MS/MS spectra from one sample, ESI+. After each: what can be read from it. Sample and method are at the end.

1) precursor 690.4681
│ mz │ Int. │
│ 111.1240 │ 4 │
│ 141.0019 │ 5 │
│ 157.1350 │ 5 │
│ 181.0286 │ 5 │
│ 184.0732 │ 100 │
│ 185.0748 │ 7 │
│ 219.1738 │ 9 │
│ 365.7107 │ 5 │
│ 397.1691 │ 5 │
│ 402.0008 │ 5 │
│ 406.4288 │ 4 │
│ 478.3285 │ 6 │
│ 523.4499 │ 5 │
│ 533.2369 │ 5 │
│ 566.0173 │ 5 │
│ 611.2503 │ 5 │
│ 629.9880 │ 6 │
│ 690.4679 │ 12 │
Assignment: Fragment formulas: 478.3285 C24H49NO6P+, 219.1738 C15H23O+. Likely the lipid PS 30:0 (C36H70NO10P, [M+H-H2O]+). Retention 494 s.

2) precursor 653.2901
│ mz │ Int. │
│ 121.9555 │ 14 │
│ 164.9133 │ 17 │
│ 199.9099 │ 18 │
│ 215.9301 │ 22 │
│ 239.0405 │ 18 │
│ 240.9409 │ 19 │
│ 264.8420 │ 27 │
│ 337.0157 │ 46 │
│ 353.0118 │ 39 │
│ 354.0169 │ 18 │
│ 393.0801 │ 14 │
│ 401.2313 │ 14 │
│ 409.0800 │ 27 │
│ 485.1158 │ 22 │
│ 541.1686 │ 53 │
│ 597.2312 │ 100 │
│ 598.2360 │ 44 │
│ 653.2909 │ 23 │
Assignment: Neutral losses: C4H8 to 597.2312. Formula: undetermined. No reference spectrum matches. Retention 565 s.

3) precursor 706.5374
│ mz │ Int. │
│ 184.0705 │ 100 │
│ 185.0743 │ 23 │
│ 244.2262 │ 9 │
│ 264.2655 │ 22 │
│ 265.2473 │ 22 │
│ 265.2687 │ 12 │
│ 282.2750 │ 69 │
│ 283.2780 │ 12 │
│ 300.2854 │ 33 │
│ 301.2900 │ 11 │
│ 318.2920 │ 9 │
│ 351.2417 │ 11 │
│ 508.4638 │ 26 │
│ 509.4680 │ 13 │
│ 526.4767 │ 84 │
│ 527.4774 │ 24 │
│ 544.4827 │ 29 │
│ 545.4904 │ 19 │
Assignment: Neutral losses: C6H10O5 to 544.4827, C6H12O6 to 526.4767. Formula: undetermined. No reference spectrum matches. Retention 574 s.

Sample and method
Species: Homo sapiens
Instrument: maXis
Study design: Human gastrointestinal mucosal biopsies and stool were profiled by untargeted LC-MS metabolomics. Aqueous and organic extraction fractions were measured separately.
Method: organic extract, maXis
Material: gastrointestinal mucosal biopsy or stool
Study: Human dataset
